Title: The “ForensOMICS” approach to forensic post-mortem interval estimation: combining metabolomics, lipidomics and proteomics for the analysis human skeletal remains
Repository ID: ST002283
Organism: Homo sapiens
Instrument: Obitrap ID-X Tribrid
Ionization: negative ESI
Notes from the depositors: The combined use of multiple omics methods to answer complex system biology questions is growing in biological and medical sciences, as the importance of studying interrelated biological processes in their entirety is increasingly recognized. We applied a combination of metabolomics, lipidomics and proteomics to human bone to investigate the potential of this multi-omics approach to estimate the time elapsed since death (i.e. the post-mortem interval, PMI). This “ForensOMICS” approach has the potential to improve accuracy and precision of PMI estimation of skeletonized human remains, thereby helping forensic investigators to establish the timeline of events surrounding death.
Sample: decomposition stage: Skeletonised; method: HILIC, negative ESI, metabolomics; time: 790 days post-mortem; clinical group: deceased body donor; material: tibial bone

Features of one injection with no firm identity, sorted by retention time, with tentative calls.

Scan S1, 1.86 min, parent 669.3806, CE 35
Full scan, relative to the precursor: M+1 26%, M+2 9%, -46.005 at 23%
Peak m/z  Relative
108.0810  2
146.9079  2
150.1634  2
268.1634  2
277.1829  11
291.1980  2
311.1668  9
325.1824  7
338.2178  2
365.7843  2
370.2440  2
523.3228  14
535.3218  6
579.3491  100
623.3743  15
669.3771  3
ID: Precursor loses CH2O2 to 623.3743, C6H10O4 to 523.3228. Tentative formulas, best first: C30H57N2O14-, score 0.11. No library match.

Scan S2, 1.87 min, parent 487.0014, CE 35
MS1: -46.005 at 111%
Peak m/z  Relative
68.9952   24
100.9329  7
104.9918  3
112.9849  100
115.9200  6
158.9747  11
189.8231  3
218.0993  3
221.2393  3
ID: Likely inorganic or metal-containing ion. Estimated probability 0.80.

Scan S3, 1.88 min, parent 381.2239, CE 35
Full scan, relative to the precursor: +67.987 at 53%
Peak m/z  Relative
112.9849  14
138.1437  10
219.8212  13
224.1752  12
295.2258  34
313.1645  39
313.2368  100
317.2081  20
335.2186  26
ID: Precursor loses CH2O2 to 335.2186, CH2O2 + H2O to 317.2081. Tentative formulas, best first: C21H33O6-, score 0.29. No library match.

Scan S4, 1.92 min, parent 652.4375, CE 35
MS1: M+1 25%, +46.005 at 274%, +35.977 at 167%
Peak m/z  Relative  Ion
82.9944   3
140.0709  3
186.1236  3
242.1856  4
276.2420  3
311.1678  5         C9H23N6O6-
325.1836  13        C10H25N6O6-
326.1855  4
395.2762  3
399.2717  3
413.2875  7
455.3325  3
608.4136  100       C30H54N7O6-
ID: C32H58N7O7-; most likely C32H59N7O7 as [M-H]-. No structure assigned. Class: Carboxylic acids and derivatives. Another ion of the same compound would help confirm this. Estimated probability 0.88.

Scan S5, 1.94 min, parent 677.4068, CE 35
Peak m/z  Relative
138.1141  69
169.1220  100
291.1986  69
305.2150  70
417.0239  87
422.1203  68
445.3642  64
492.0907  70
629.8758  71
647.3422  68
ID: Ion formula C34H61O13-; adduct and structure open. A better scan would help confirm this. Some main peaks are unassigned, so the spectrum may be mixed.

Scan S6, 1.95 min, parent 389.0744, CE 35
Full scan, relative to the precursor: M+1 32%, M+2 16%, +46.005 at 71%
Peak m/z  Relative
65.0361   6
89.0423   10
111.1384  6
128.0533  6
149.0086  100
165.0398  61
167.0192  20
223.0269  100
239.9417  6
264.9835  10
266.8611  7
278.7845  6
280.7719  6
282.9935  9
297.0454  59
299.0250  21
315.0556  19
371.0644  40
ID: Precursor loses H2O to 371.0644. Tentative formulas, best first: C14H18N2O9P-, score 0.74; C17H17N4O3S2-, score 0.25. The first would be C14H19N2O9P as [M-H]-. Assuming C14H18N2O9P-: peaks explained: 371.0644 C14H16N2O8P-, 299.0250 C7H12N2O9P-, 297.0454 C8H14N2O8P-, 282.9935 C6H8N2O9P-, 264.9835 C6H6N2O8P-, 223.0269 C9H8N2O3P-, 165.0398 C5H9O6-, 149.0086 C4H5O6-. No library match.

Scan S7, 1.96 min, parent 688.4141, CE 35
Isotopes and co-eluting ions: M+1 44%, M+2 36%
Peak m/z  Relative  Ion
193.1330  1
207.1491  1
228.1701  2
242.1860  1
395.2754  2
398.2754  3
399.2696  2
413.2856  6
437.3223  1
454.3380  2
455.3340  2
552.3324  2
608.4115  100
608.4711  1
652.4379  6         C32H58N7O7-
688.4150  3         C32H59ClN7O7- precursor
ID: C32H59ClN7O7-; most likely C32H59N7O7 as [M+Cl]-. No structure assigned. Class: Carboxylic acids and derivatives. Estimated probability 0.86.

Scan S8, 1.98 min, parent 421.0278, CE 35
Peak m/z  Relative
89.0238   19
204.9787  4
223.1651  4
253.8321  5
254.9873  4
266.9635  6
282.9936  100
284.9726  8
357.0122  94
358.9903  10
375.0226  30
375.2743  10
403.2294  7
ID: Precursor loses CH2O2 + H2O to 357.0122. Tentative formulas, best first: C14H14ClN2O11-, score 0.10. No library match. The spectrum may be mixed.
